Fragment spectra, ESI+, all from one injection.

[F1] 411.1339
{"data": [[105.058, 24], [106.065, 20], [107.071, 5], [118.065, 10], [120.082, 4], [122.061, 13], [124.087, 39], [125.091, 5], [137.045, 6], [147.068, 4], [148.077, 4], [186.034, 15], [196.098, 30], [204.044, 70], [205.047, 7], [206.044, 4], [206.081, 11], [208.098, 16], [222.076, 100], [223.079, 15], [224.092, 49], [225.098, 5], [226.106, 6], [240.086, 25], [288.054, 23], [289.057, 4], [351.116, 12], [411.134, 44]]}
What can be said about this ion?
Ion C17H23N4O6S+, likely [M+H]+ of C17H22N4O6S; structure open. Eluted at 2.5 min.
Peak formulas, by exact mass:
  411.134 C17H23N4O6S+ (precursor)
  288.054 C11H14NO6S+ (C6H9N3 lost)
  240.086 C9H12N4O4+•
  224.092 C11H14NO4+ (C6H9N3O2S lost)
  222.076 C11H12NO4+ (C6H11N3O2S lost)
  206.081 C11H12NO3+
  204.044 C6H10N3O3S+
  196.098 C10H14NO3+
  137.045 C4H9O5+
  124.087 C6H10N3+
  122.061 C7H8NO+
  118.065 C8H8N+
  106.065 C7H8N+
  105.058 C7H7N+•
Structure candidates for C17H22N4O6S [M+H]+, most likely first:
  Cc1cc(C)nc(NS(=O)(=O)c2ccc(NCC(=O)C(O)C(O)CO)cc2)n1 (in silico): 0.11
  other: 0.89

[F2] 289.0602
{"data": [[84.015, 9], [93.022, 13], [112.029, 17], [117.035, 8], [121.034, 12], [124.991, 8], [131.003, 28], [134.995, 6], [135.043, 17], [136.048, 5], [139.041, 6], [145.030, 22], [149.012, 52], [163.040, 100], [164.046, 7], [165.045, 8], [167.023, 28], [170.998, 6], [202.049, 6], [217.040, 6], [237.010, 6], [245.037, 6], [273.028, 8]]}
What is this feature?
Likely calcium adduct ion: CaC10H17O7+. Eluted at 2.0 min.

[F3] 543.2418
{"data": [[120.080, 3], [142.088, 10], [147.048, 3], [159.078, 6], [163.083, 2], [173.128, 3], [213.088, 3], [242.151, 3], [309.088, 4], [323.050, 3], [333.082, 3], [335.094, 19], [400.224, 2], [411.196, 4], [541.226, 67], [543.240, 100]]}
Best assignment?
Ion formula probably C24H40NaO12+. This ion alone may not settle the call. Eluted at 2.9 min.

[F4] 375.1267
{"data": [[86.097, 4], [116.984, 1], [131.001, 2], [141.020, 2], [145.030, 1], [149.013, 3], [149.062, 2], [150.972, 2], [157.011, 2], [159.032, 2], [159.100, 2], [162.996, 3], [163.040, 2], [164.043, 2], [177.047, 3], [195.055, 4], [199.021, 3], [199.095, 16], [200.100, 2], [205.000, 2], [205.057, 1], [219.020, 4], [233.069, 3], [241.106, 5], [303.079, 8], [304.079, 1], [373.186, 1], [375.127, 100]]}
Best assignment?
Mass differences fit C6H8O6 to 199.095. Low-mass fragments fit 86.097 C5H12N+. Often a marker: 86.097 (leucine or isoleucine immonium); isomers are possible. No formula scored well. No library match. Eluted at 2.6 min.

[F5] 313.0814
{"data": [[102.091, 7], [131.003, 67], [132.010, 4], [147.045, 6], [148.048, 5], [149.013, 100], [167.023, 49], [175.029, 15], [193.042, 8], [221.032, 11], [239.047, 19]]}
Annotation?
Reads as metal adduct ion. Eluted at 2.4 min.

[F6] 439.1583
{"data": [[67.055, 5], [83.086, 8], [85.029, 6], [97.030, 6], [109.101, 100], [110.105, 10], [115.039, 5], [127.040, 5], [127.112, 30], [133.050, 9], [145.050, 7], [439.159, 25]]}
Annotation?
Ion formula probably C19H28NaO10+. This ion alone may not settle the call. Eluted at 2.9 min.
Peak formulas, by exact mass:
  439.159 C19H28NaO10+ (precursor)
  145.050 C6H9O4+
  133.050 C5H9O4+
  127.112 C8H15O+
  127.040 C6H7O3+
  115.039 C5H7O3+
  109.101 C8H13+
  97.030 C5H5O2+
  85.029 C4H5O2+
  83.086 C6H11+
  67.055 C5H7+

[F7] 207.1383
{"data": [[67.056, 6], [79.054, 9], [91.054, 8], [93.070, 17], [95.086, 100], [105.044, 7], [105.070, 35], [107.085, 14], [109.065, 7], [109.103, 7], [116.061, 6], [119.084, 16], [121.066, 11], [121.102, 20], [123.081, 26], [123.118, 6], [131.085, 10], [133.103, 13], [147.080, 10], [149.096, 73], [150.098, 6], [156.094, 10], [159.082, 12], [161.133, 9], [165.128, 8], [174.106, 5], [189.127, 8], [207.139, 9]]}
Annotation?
Ion C13H19O2+, likely [M+H]+ of C13H18O2; structure open. Eluted at 2.8 min.
Peak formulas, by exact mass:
  207.139 C13H19O2+ (precursor)
  189.127 C13H17O+ (H2O lost)
  165.128 C11H17O+ (C2H2O lost)
  161.133 C12H17+ (CH2O2 lost)
  159.082 C11H11O+ (C2H8O lost)
  156.094 C12H12+•
  149.096 C10H13O+ (C3H6O lost)
  147.080 C10H11O+ (C3H8O lost)
  131.085 C10H11+ (C3H8O2 lost)
  123.081 C8H11O+ (C5H8O lost)
  121.102 C9H13+ (C4H6O2 lost)
  121.066 C8H9O+ (C5H10O lost)
  109.065 C7H9O+ (C6H10O lost)
  107.085 C8H11+ (C5H8O2 lost)
  105.070 C8H9+ (C5H10O2 lost)
  95.086 C7H11+ (C6H8O2 lost)
  93.070 C7H9+ (C6H10O2 lost)
  91.054 C7H7+ (C6H12O2 lost)
  79.054 C6H7+ (C7H12O2 lost)
Structure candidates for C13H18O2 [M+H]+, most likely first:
  4-Oxo-b-ionone, CC(=O)C=CC1=C(C)C(=O)CCC1(C)C: 0.06
  3,5,5-trimethyl-4-[(E)-3-oxobut-1-enyl]cyclohex-3-en-1-one, CC(=O)C=CC1=C(C)CC(=O)CC1(C)C: 0.04
  other: 0.90

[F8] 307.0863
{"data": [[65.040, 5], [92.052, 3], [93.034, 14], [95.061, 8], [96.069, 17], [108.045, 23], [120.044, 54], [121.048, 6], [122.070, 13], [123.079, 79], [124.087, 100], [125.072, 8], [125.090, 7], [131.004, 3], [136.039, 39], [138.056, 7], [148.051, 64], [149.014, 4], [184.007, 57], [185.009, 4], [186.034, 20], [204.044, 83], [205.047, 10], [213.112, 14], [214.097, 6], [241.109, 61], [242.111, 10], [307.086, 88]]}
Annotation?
Likely Cc1cc(C)nc(NS(=O)(=O)c2ccc(NC=O)cc2)n1 (C13H14N4O3S, [M+H]+). Eluted at 2.6 min.
Peak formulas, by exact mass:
  307.086 C13H15N4O3S+ (precursor)
  241.109 C13H13N4O+ (H2O2S lost)
  214.097 C12H12N3O+ (CH3NO2S lost)
  204.044 C6H10N3O3S+ (C7H5N lost)
  186.034 C6H8N3O2S+ from *S(=O)(=O)Nc1nc(C)cc(C)n1
  184.007 C7H6NO3S+ from *S(=O)(=O)c1ccc(NC=O)cc1
  148.051 C7H6N3O+ (C6H9NO2S lost)
  138.056 C7H8NO2+ (C6H7N3OS lost)
  136.039 C7H6NO2+ (C6H9N3OS lost)
  125.072 C6H9N2O+ (C7H6N2O2S lost)
  124.087 C6H10N3+ from *Nc1nc(C)cc(C)n1
  123.079 C6H9N3+•
  120.044 C7H6NO+ from *c1ccc(NC=O)cc1
  108.045 C6H6NO+ (C7H9N3O2S lost)
  95.061 C5H7N2+
  93.034 C6H5O+
Structure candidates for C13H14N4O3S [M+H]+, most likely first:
  Cc1cc(C)nc(NS(=O)(=O)c2ccc(NC=O)cc2)n1: 0.73
  other: 0.27

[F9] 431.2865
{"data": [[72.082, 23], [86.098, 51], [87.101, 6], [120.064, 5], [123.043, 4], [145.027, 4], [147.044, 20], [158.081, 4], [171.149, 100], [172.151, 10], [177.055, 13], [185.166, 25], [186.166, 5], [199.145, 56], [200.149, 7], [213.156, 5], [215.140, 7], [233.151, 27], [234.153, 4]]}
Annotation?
Ion C20H39N4O6+, likely [M+H]+ of C20H38N4O6; structure open. Eluted at 2.5 min.
Peak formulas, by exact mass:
  233.151 C10H21N2O4+ (C10H18N2O2 lost)
  215.140 C10H19N2O3+
  199.145 C10H19N2O2+
  185.166 C10H21N2O+
  177.055 C10H9O3+
  171.149 C9H19N2O+
  158.081 C7H12NO3+
  147.044 C9H7O2+
Structure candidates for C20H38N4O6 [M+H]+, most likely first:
  CC(C)CC(NC(=O)C(NC(=O)C(N)C(C)C)C(C)C)C(=O)NC(C(=O)O)C(C)O (in silico): 0.08
  CCC(C)C(NC(=O)C(NC(=O)C(N)C(C)C)C(C)C)C(=O)NC(C(=O)O)C(C)O (in silico): 0.05
  other: 0.87

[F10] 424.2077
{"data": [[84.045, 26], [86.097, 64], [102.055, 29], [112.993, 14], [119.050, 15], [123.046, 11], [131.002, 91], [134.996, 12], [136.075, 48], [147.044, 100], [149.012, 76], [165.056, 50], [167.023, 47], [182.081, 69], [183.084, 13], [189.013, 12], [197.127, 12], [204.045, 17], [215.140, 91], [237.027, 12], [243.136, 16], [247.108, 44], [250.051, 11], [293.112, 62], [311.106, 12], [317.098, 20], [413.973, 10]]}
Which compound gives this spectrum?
Tentatively Ile-Glu-Tyr, CCC(C)C(N)C(=O)NC(CCC(=O)O)C(=O)NC(Cc1ccc(O)cc1)C(=O)O or a related isomer (C20H29N3O7, [M+H]+). A better scan would help confirm this. Eluted at 2.5 min.
Peak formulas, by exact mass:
  247.108 C13H15N2O3+ (C7H15NO4 lost)
  243.136 C14H17N3O+•
  237.027 C10H7NO6+•
  215.140 C10H19N2O3+
  165.056 C9H9O3+
  147.044 C9H7O2+
  136.075 C8H10NO+
  119.050 C8H7O+
  102.055 C4H8NO2+
  86.097 C5H12N+
  84.045 C4H6NO+
Structure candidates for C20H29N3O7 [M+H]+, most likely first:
  Ile-Glu-Tyr, CCC(C)C(N)C(=O)NC(CCC(=O)O)C(=O)NC(Cc1ccc(O)cc1)C(=O)O: 0.15
  Leu-Glu-Tyr, CC(C)CC(N)C(=O)NC(CCC(=O)O)C(=O)NC(Cc1ccc(O)cc1)C(=O)O: 0.05
  other: 0.80

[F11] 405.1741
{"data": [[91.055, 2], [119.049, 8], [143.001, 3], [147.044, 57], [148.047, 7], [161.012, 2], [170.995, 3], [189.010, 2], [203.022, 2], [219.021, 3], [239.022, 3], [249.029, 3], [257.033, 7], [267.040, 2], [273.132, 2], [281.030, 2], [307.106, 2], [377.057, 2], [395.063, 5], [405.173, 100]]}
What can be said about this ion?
Ion formula probably C16H30NaO10+. Eluted at 2.7 min.
Peak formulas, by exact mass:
  405.173 C16H30NaO10+ (precursor)
  273.132 C11H22NaO6+ (C5H8O4 lost)
  147.044 C9H7O2+
  119.049 C8H7O+

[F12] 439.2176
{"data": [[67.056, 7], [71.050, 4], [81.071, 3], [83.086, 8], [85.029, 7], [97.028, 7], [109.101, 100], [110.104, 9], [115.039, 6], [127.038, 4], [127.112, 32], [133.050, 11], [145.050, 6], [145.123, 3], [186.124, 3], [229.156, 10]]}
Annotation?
Ion C19H35O11+, likely [M+H]+ of C19H34O11; structure open. Eluted at 2.9 min.
Peak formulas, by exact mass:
  145.050 C6H9O4+
  133.050 C5H9O4+
  127.112 C8H15O+
  127.038 C6H7O3+
  115.039 C5H7O3+
  109.101 C8H13+
  97.028 C5H5O2+
  85.029 C4H5O2+
  83.086 C6H11+

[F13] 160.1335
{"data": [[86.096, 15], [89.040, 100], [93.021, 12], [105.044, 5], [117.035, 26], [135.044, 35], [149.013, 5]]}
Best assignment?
Ion formula probably C8H18NO2+. Much of the strong signal is not assigned to this ion. Eluted at 2.1 min.

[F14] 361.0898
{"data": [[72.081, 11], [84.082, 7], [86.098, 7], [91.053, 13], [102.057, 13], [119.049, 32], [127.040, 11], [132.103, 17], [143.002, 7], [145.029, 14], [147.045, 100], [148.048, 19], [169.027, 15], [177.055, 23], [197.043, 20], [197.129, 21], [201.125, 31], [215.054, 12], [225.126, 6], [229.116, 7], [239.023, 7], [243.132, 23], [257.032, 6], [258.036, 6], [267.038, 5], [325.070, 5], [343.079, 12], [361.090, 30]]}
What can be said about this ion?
[M+Na]+ of C16H18O8; best candidate, uncertain: O=C(C=Cc1ccc(O)cc1)OC1CC(O)(C(=O)O)CC(O)C1O. Eluted at 2.7 min.
Peak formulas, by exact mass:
  361.090 C16H18NaO8+ (precursor)
  343.079 C16H16NaO7+ (H2O lost)
  215.054 C7H12NaO6+ (C9H6O2 lost)
  197.043 C7H10NaO5+ (C9H8O3 lost)
  177.055 C10H9O3+ (C6H9NaO5 lost)
  169.027 C9H6NaO2+ (C7H12O6 lost)
  147.045 C9H7O2+
  145.029 C9H5O2+
  127.040 C6H7O3+
  119.049 C8H7O+
Structure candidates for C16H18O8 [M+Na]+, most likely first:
  O=C(C=Cc1ccc(O)cc1)OC1CC(O)(C(=O)O)CC(O)C1O: 0.68
  4-P-Coumaroylquinic acid, O=C(C=Cc1ccc(O)cc1)OC1C(O)CC(O)(C(=O)O)CC1O: 0.04
  other: 0.28

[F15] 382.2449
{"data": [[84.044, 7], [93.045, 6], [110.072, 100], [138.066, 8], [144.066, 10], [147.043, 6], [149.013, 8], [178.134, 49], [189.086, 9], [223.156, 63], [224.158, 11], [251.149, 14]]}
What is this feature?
Tentatively CCC(C)C(NC(=O)C(NC(=O)C(N)Cc1cnc[nH]1)C(C)CC)C(=O)O or a related isomer (C18H31N5O4, [M+H]+). Eluted at 1.4 min.
Peak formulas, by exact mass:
  223.156 C11H19N4O+ (C7H13NO3 lost)
  178.134 C10H16N3+
  144.066 C6H10NO3+
  138.066 C6H8N3O+
  110.072 C5H8N3+
  93.045 C5H5N2+
  84.044 C4H6NO+
Structure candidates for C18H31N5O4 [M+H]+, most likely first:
  CC(C)CC(NC(=O)C(CC(C)C)NC(=O)C(N)Cc1cnc[nH]1)C(=O)O: 0.16
  CCC(C)C(NC(=O)C(CC(C)C)NC(=O)C(N)Cc1cnc[nH]1)C(=O)O: 0.08
  CCC(C)C(NC(=O)C(NC(=O)C(N)Cc1cnc[nH]1)C(C)CC)C(=O)O: 0.08
  CCC(C)C(NC(=O)C(N)Cc1cnc[nH]1)C(=O)NC(CC(C)C)C(=O)O: 0.06
  other: 0.62

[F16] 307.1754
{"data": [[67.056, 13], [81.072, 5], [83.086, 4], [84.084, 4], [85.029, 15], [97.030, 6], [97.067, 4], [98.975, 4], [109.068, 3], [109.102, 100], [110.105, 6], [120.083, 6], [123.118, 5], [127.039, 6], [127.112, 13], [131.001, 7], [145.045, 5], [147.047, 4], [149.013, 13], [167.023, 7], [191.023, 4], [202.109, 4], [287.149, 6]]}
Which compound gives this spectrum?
The ion is C14H27O7+. A better scan would help confirm this. Eluted at 2.9 min.
Peak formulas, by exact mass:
  127.112 C8H15O+ (C6H12O6 lost)
  127.039 C6H7O3+ (C8H20O4 lost)
  123.118 C9H15+ (C5H12O7 lost)
  109.102 C8H13+ (C6H14O7 lost)
  85.029 C4H5O2+

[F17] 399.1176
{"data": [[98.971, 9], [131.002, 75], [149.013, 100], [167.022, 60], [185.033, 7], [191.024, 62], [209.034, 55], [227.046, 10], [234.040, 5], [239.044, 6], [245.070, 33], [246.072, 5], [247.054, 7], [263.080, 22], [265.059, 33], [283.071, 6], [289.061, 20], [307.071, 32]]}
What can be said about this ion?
Reads as metal adduct ion. Eluted at 1.3 min.

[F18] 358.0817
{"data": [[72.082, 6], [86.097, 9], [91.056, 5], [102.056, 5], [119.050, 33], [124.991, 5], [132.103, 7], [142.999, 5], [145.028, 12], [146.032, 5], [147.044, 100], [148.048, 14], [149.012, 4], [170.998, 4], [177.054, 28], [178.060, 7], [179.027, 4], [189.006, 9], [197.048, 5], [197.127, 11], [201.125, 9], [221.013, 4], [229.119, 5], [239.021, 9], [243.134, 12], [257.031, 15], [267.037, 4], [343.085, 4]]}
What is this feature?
Low-mass fragments fit 132.103 C6H14NO2+, 86.097 C5H12N+. No formula scored well. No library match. Eluted at 2.7 min.

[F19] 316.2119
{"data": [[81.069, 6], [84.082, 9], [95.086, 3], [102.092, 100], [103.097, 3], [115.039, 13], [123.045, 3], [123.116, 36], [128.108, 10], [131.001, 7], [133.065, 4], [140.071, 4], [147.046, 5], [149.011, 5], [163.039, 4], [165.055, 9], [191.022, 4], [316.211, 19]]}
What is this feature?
Ion C16H30NO5+, likely [M+H]+ of C16H29NO5; structure open. Eluted at 2.3 min.
Peak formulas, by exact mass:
  316.211 C16H30NO5+ (precursor)
  165.055 C9H9O3+ (C7H21NO2 lost)
  133.065 C9H9O+ (C7H21NO4 lost)
  128.108 C7H14NO+ (C9H16O4 lost)
  123.116 C9H15+ (C7H15NO5 lost)
  115.039 C5H7O3+
  102.092 C5H12NO+
  84.082 C5H10N+
Structure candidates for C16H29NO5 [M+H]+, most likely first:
  COC(=O)CCC(=O)OCCN1C(C)(C)CC(O)CC1(C)C: 0.21
  COC(=O)CCC(=O)OC1CC(C)(C)N(CCO)C(C)(C)C1 (in silico): 0.06
  other: 0.73

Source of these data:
Source given for the study: food metagenome
MS platform: maXis
Extract: ethanol
Material: food and beverage
Method: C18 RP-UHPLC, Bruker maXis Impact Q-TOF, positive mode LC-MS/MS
Study: Global Foodomics dataset 3500
